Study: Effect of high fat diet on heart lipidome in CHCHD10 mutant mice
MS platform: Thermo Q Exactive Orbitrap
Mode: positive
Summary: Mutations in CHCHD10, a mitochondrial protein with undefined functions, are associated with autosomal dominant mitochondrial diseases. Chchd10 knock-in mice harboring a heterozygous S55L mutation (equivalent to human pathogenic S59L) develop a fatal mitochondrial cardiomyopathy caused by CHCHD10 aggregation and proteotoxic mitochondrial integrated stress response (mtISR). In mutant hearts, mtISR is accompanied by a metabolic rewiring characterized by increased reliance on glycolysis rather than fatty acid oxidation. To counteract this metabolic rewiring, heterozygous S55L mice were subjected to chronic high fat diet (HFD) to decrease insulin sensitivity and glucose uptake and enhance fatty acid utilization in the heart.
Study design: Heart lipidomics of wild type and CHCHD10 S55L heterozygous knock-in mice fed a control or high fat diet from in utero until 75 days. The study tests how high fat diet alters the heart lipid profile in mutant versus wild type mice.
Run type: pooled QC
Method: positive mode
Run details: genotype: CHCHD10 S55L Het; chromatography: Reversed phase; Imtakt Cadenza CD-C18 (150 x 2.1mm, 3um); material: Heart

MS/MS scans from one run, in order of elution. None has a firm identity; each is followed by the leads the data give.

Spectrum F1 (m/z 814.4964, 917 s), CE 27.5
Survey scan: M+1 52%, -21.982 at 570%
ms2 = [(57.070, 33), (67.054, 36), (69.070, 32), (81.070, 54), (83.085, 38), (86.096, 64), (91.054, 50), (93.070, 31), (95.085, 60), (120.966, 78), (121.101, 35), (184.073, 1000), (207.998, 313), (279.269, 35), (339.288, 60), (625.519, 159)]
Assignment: Tentative composition C44H74NNaO9P+. Another ion of the same compound would help confirm this.
Fragment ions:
81.070 C6H9+
86.096 C5H12N+
91.054 C7H7+
95.085 C7H11+
207.998 C3H8NNaO6P+
339.288 C21H39O3+
625.519 C41H69O4+

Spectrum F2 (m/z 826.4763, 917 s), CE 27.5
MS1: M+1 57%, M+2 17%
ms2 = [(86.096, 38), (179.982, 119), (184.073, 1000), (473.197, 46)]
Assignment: Probably PE 40:8, C45H74NO8P, as [M+K]+. Another ion of the same compound would help confirm this.
Fragment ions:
179.982 C2H8KNO4P+

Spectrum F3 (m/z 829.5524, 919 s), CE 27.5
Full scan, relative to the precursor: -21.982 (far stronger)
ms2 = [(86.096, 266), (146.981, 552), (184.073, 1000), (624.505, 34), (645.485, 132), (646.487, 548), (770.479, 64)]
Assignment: Tentative composition C46H80NNaO8P+. The selected precursor is its M+1 isotope peak.

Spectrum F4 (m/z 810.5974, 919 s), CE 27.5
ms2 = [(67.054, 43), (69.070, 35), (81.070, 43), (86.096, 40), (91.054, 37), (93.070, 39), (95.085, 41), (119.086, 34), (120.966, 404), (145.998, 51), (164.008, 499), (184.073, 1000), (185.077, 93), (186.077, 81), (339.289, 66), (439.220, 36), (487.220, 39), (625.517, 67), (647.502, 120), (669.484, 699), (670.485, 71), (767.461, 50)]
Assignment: Lipid PC 38:4 (C46H84NO8P, [M+H]+); chains and positions are not fixed. A better scan would help confirm this. The spectrum may be mixed.
Fragment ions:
67.054 C5H7+
81.070 C6H9+
95.085 C7H11+
339.289 C21H39O3+
669.484 C38H70O7P+

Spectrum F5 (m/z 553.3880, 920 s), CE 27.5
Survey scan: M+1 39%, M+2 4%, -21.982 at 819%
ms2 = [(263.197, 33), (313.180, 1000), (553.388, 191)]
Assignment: [M+Na]+ of C30H58O5S; probably CCCCCCCCCCCCOC(=O)CCSCCC(=O)OCCCCCCC(O)CCCCC or a near isomer. Class: Carboxylic acids and derivatives. Another ion of the same compound would help confirm this.
Fragment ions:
313.180 C15H30NaO3S+
553.388 precursor

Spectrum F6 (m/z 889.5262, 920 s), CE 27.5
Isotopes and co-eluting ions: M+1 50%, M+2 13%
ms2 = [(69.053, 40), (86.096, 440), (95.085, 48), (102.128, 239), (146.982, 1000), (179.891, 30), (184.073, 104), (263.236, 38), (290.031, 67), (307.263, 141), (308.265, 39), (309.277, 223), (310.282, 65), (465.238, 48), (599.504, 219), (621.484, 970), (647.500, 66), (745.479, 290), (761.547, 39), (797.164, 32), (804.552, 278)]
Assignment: Low-mass fragments fit 102.128 C6H16N+, 86.096 C5H12N+.

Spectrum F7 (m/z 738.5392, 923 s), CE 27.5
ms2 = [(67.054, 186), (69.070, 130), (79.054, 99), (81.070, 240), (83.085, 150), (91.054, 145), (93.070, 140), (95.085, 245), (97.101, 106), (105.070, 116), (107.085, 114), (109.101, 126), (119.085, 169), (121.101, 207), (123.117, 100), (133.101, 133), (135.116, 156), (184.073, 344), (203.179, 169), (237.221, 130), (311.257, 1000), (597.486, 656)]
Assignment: Low-mass fragments fit 135.116 C10H15+, 133.101 C10H13+, 123.117 C9H15+, 121.101 C9H13+, 119.085 C9H11+, 109.101 C8H13+, 107.085 C8H11+, 105.070 C8H9+, 97.101 C7H13+, 95.085 C7H11+, 93.070 C7H9+, 91.054 C7H7+, 83.085 C6H11+, 81.070 C6H9+, 79.054 C6H7+, 69.070 C5H9+, 67.054 C5H7+. Tentative formulas, best first: C42H77NO7P+ (100% of fragment height); C44H72N3O6+ (100% of fragment height). The spectrum may be mixed.

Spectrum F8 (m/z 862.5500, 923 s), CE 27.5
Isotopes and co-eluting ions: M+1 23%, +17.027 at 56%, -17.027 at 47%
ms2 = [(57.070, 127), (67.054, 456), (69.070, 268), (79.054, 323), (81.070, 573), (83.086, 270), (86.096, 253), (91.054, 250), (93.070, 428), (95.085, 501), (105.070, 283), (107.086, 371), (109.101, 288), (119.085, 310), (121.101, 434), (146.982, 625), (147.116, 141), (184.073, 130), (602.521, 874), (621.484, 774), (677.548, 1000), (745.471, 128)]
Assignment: Low-mass fragments fit 147.116 C11H15+, 121.101 C9H13+, 119.085 C9H11+, 109.101 C8H13+, 107.086 C8H11+, 105.070 C8H9+, 95.085 C7H11+, 93.070 C7H9+, 91.054 C7H7+, 86.096 C5H12N+, 83.086 C6H11+, 81.070 C6H9+, 79.054 C6H7+, 69.070 C5H9+, 67.054 C5H7+, 57.070 C4H9+.
